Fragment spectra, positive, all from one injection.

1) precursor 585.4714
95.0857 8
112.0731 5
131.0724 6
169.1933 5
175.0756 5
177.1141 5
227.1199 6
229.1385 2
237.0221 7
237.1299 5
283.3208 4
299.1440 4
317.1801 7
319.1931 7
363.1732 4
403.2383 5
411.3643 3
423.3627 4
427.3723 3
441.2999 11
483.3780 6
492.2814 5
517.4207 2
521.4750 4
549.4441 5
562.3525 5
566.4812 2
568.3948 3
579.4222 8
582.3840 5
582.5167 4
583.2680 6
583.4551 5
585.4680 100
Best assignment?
Composition C32H66NaO7+; not identified further. This ion alone may not settle the call. RT 8.7 min.

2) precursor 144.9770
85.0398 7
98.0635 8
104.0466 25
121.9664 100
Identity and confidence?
Likely inorganic or metal-containing ion. Confidence 0.80. RT 8.8 min.

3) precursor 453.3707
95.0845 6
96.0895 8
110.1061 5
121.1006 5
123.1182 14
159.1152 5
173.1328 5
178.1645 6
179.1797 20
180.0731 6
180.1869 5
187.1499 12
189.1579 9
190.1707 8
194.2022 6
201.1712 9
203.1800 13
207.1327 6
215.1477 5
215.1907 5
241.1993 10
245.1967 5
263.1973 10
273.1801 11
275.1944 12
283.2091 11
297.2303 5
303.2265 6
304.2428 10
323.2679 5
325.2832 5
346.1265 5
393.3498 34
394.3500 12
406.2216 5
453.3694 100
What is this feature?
Ion formula probably C31H49O2+. RT 8.8 min.

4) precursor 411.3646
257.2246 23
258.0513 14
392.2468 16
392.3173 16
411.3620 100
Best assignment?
Ion formula probably C29H47O+. This scan alone may not settle the call. RT 8.8 min.

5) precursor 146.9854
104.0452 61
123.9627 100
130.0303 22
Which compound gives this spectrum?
Likely inorganic or metal-containing ion. Confidence 0.80. RT 8.8 min.

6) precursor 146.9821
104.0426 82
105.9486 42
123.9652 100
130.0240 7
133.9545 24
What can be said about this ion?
Likely inorganic or metal-containing ion. This scan alone may not settle the call. Confidence 0.60. RT 8.9 min.

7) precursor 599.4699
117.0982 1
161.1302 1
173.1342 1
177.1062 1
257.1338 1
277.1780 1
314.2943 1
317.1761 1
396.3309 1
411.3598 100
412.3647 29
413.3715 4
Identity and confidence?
Ion C38H63O5+, likely [M+H]+ of C38H62O5; structure open. Confidence 0.74. RT 9.0 min.
Fragment ions: 411.3598 = C29H47O+
Structure candidates for C38H62O5 [M+H]+, most likely first: CCC(CCC(C)C1CCC2C3C(=O)C=C4CC(OC(=O)CCCCCCCC(=O)O)CCC4(C)C3CCC12C)C(C)C (in silico), p=0.15; none of these, p=0.85

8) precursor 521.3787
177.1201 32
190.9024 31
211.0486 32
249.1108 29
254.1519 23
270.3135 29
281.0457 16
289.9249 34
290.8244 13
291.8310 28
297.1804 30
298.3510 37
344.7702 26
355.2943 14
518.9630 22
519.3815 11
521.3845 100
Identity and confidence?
Ion formula probably C29H54NaO6+. This scan alone may not settle the call. Some main peaks are unassigned, so the spectrum may be mixed. RT 9.0 min.

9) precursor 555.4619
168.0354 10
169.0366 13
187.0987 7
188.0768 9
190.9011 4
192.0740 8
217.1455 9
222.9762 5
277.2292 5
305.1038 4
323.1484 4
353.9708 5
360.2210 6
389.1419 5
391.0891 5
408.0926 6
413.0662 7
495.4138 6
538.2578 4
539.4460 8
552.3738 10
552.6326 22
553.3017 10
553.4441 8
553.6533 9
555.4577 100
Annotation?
Ion formula probably C33H63O6+. This scan alone may not settle the call. RT 9.0 min.

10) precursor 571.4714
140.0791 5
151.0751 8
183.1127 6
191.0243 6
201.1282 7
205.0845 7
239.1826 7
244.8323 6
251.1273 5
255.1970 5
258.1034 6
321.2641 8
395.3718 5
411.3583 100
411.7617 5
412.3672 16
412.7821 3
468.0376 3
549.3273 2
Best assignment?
Ion formula probably C37H63O4+. This scan alone may not settle the call. RT 9.1 min.

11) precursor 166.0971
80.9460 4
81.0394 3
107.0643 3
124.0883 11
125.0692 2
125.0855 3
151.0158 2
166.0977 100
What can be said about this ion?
Ion formula probably C8H12N3O+. This scan alone may not settle the call. RT 9.3 min.

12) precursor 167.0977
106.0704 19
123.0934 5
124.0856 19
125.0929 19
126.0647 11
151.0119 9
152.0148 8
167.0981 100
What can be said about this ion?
Ion formula probably C6H13N3NaO+. What was isolated is the M+1 isotope of that ion. RT 9.4 min.

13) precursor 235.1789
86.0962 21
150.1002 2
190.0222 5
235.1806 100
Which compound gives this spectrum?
Ion C14H23N2O+, likely [M+H]+ of C14H22N2O; structure open. Confidence 0.80. RT 9.4 min.
Fragment ions: 86.0962 = C5H12N+; 235.1806 = precursor

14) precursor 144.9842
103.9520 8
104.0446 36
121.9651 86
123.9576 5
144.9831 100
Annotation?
Ion formula probably C5H2N2NaS+. This scan alone may not settle the call. Some main peaks are unassigned, so the spectrum may be mixed. RT 9.4 min.

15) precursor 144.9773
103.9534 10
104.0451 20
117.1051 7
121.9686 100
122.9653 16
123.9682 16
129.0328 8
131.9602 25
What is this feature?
Likely inorganic or metal-containing ion. Confidence 0.80. RT 9.5 min.

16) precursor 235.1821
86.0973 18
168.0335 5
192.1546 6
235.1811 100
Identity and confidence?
Ion C14H23N2O+, likely [M+H]+ of C14H22N2O; structure open. This scan alone may not settle the call. Confidence 0.74. RT 9.5 min.
Fragment ions: 86.0973 = C5H12N+; 235.1811 = precursor

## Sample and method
Source: Homo sapiens
Acquired on: maXis
Preparation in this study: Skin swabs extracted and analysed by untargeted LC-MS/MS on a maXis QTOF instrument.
Material: skin swab
Clinical group: psoriasis
Dataset: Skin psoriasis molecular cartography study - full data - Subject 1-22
